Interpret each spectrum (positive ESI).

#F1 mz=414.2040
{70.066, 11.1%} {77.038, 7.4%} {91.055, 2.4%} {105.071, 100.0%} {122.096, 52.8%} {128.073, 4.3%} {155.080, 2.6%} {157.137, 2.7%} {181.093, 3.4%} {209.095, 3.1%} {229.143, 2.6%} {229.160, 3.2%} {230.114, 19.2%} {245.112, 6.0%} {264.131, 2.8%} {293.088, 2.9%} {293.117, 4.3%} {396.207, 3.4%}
Low-mass fragments fit 105.071 C8H9+, 70.066 C4H8N+. No confident formula. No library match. RT 164 s.

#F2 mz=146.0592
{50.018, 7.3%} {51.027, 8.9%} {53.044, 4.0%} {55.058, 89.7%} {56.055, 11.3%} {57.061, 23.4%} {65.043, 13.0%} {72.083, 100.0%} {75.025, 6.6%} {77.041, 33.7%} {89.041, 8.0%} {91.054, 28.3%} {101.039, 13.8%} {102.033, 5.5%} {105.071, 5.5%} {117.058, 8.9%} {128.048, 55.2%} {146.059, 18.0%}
Neutral losses: H2O to 128.048, CH3NO to 101.039. The ion is C9H8NO+. This scan alone may not settle the call. Much of the strong signal is not assigned to this ion. RT 165 s.

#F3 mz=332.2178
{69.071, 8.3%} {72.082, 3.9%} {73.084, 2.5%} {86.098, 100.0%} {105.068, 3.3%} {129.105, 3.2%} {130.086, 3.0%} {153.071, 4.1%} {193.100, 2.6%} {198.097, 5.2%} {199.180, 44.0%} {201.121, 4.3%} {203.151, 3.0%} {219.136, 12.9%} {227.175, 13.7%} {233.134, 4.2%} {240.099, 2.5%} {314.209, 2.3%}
The ion is C15H30N3O5+. This scan alone may not settle the call. Much of the strong signal is not assigned to this ion. RT 165 s.

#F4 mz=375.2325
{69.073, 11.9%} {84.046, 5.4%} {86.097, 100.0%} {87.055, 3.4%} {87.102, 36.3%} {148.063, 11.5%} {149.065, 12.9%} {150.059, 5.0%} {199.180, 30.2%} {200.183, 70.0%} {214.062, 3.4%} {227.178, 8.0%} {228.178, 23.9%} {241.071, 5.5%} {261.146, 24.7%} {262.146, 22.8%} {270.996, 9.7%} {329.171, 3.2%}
Ion C17H32N3O6+, likely [M+H]+ of C17H31N3O6; structure open. The selected precursor is its M+1 isotope peak. RT 165 s.

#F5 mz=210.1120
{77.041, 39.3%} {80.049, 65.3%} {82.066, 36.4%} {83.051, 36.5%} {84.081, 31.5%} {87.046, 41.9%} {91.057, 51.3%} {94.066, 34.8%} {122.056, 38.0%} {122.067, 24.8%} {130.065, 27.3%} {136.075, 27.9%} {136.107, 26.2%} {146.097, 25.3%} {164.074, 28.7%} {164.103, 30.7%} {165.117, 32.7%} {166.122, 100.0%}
Neutral losses: CH2O2 + H2O to 146.097. Ion C11H16NO3+, likely [M+H]+ of C11H15NO3; structure open. RT 166 s.

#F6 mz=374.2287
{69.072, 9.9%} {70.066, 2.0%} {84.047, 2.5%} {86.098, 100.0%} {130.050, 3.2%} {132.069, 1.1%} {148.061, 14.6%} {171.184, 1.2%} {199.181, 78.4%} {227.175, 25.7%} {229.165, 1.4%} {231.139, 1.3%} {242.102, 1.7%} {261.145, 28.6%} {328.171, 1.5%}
[M+H]+ of C17H31N3O6; a weak lead is Ile-Ile-Glu, CCC(C)C(N)C(=O)NC(C(=O)NC(CCC(=O)O)C(=O)O)C(C)CC or something close to it. RT 166 s.
Structure candidates for C17H31N3O6 [M+H]+, most likely first: Ile-Ile-Glu, CCC(C)C(N)C(=O)NC(C(=O)NC(CCC(=O)O)C(=O)O)C(C)CC, p=0.11; Leu-Leu-Glu, CC(C)CC(N)C(=O)NC(CC(C)C)C(=O)NC(CCC(=O)O)C(=O)O, p=0.10; Ile-Leu-Glu, CCC(C)C(N)C(=O)NC(CC(C)C)C(=O)NC(CCC(=O)O)C(=O)O, p=0.07; Leu-Ile-Glu, CCC(C)C(NC(=O)C(N)CC(C)C)C(=O)NC(CCC(=O)O)C(=O)O, p=0.05; something else, p=0.67

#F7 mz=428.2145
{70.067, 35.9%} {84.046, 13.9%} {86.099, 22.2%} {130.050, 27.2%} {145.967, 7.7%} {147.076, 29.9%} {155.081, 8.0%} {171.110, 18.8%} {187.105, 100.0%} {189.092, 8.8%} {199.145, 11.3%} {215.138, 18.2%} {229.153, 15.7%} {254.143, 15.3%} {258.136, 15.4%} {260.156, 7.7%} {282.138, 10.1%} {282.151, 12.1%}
Low-mass fragments fit 147.076 C5H11N2O3+, 130.050 C5H8NO3+, 84.046 C4H6NO+. No confident formula. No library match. RT 167 s.

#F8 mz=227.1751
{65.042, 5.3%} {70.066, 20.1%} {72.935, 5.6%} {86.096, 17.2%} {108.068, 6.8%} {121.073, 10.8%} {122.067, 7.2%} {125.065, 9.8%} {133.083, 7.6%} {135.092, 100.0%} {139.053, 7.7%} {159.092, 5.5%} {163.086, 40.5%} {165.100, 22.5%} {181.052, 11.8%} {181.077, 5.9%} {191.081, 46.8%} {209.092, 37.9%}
Ion formula probably C12H23N2O2+. Much of the strong signal is not assigned to this ion. RT 168 s.

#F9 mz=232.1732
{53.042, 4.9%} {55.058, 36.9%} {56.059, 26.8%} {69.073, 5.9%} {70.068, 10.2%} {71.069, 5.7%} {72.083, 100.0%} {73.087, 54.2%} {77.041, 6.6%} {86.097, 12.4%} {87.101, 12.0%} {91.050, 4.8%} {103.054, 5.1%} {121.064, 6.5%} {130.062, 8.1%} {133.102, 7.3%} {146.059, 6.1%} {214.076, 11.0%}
The ion is C11H23N2O3+. The selected precursor is its M+1 isotope peak. RT 168 s.

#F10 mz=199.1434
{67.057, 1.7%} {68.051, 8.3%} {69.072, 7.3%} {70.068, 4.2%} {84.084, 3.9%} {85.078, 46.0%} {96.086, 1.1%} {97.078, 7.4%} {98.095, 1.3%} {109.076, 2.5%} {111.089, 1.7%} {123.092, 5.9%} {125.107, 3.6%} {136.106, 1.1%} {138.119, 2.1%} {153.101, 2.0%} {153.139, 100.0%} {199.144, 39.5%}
Neutral losses: CH2O2 to 153.139. Low-mass fragments fit 153.139 C9H17N2+, 123.092 C7H11N2+. No confident formula. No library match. RT 169 s.

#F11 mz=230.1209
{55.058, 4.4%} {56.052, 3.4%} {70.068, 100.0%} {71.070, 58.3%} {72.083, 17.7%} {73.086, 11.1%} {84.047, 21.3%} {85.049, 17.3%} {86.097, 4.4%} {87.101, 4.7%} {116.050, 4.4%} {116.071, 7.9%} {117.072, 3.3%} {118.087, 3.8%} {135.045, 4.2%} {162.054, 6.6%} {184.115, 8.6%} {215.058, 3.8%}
The ion is C10H17N2O4+. The selected precursor is its M+1 isotope peak. RT 169 s.

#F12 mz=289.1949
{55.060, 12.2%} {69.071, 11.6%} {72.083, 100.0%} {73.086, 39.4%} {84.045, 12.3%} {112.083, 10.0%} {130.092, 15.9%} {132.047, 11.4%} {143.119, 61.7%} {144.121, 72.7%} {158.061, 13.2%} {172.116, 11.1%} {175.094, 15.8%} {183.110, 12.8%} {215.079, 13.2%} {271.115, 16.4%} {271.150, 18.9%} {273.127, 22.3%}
Ion formula probably C13H26N3O4+. The selected precursor is its M+1 isotope peak. RT 169 s.

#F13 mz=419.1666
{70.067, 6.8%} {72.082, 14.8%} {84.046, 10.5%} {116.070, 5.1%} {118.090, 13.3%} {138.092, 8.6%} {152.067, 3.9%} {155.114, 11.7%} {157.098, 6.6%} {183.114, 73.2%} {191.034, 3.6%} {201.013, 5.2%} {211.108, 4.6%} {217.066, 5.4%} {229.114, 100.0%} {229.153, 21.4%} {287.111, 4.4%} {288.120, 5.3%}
Low-mass fragments fit 138.092 C8H12NO+, 116.070 C5H10NO2+, 84.046 C4H6NO+, 72.082 C4H10N+. No confident formula. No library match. RT 169 s.

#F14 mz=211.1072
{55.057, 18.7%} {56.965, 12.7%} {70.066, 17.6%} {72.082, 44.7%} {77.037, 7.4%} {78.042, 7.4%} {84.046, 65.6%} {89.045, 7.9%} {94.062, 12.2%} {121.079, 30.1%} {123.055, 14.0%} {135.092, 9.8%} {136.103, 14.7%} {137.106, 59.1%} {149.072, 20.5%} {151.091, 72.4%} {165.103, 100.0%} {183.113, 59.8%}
Neutral losses: CO to 183.113, CH2O2 to 165.103. Ion formula probably C10H15N2O3+. RT 170 s.

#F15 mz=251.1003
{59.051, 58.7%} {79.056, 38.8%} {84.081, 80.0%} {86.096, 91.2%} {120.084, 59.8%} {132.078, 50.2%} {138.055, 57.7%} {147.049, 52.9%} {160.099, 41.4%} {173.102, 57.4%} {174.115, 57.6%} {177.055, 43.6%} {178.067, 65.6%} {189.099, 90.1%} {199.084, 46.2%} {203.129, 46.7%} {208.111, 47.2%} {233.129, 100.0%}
The ion is C10H16N2NaO4+. This ion alone may not settle the call. RT 170 s.

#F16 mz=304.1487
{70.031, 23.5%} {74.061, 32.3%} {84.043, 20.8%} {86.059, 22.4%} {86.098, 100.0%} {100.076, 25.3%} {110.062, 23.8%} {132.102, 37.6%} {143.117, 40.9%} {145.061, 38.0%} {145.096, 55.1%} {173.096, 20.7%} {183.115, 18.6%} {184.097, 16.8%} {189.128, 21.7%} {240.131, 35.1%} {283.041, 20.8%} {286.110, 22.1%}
Ion formula probably C12H22N3O6+. This scan alone may not settle the call. RT 170 s.

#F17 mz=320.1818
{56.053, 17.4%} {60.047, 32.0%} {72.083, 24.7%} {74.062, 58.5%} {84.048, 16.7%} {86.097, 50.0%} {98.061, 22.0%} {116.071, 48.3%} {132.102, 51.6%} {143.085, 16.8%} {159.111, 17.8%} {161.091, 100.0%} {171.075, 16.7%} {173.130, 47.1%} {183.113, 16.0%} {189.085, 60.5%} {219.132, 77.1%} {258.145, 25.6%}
Ion formula probably C13H26N3O6+. This spectrum alone may not be enough to confirm it. RT 170 s.

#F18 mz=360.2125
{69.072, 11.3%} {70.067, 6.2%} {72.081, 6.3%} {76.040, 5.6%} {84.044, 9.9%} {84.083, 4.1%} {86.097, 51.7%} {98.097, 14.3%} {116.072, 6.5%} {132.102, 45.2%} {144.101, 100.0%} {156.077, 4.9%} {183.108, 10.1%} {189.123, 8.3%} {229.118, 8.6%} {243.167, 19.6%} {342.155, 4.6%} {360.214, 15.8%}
Ion C16H30N3O6+, likely [M+H]+ of C16H29N3O6; structure open. This scan alone may not settle the call. RT 170 s.
Structure candidates for C16H29N3O6 [M+H]+, most likely first: Ile-Ile-Asp, CCC(C)C(N)C(=O)NC(C(=O)NC(CC(=O)O)C(=O)O)C(C)CC, p=0.09; Ile-Leu-Asp, CCC(C)C(N)C(=O)NC(CC(C)C)C(=O)NC(CC(=O)O)C(=O)O, p=0.07; Leu-Ile-Asp, CCC(C)C(NC(=O)C(N)CC(C)C)C(=O)NC(CC(=O)O)C(=O)O, p=0.07; Leu-Leu-Asp, CC(C)CC(N)C(=O)NC(CC(C)C)C(=O)NC(CC(=O)O)C(=O)O, p=0.05; something else, p=0.72

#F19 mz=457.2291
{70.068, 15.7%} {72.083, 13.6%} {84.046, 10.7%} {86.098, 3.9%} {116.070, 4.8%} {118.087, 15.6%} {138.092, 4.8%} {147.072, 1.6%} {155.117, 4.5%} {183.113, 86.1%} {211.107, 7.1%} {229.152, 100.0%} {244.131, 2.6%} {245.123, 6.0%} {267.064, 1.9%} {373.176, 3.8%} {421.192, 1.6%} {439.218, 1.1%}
Ion C20H33N4O8+, likely [M+H]+ of C20H32N4O8; structure open. Much of the strong signal is not assigned to this ion. RT 170 s.

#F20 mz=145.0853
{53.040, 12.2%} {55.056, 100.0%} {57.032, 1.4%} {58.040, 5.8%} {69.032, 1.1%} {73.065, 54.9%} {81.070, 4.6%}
Ion formula probably C7H13O3+. This spectrum alone may not be enough to confirm it. Much of the strong signal is not assigned to this ion. RT 171 s.

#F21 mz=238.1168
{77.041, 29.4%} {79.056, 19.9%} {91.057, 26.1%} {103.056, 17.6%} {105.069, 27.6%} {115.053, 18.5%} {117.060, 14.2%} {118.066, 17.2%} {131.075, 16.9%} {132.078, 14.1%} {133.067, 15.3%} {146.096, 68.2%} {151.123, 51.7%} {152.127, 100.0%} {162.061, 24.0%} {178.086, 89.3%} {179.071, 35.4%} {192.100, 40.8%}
No confident formula. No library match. RT 171 s.

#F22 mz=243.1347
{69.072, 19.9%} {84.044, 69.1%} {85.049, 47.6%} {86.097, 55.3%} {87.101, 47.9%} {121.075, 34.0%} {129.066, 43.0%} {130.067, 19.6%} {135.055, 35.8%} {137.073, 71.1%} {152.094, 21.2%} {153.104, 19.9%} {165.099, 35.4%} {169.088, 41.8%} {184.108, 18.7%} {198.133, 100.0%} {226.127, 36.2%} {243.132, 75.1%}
Low-mass fragments fit 129.066 C5H9N2O2+, 86.097 C5H12N+. Often a marker: 86.097 (leucine or isoleucine immonium); isomers are possible. No confident formula. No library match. RT 171 s.

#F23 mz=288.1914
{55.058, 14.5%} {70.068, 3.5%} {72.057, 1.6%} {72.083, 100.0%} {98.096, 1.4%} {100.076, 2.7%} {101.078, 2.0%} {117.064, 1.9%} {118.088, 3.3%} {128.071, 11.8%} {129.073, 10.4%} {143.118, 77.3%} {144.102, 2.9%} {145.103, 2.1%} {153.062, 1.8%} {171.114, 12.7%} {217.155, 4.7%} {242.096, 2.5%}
The ion is C13H26N3O4+. This scan alone may not settle the call. Much of the strong signal is not assigned to this ion. RT 171 s.

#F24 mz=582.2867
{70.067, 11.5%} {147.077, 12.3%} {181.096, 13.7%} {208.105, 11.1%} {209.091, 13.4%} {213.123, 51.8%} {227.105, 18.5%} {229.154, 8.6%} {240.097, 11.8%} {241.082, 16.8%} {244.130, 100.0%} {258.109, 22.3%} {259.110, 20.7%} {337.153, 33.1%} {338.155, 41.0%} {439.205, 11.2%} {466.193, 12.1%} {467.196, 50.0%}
No confident formula. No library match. RT 171 s.

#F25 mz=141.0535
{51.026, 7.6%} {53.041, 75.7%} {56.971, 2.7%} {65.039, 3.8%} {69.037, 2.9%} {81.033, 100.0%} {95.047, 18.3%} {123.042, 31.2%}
Neutral losses: H2O to 123.042, C2H4O2 to 81.033. Ion formula probably C7H9O3+. This spectrum alone may not be enough to confirm it. RT 172 s.

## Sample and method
Source given for the study: vinegar
MS platform: Agilent 5977B,  TripleTOF5600
Material: commercial vinegar
Dataset: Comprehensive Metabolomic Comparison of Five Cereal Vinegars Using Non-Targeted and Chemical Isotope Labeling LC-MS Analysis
Keywords: GC-MS, LC-MS
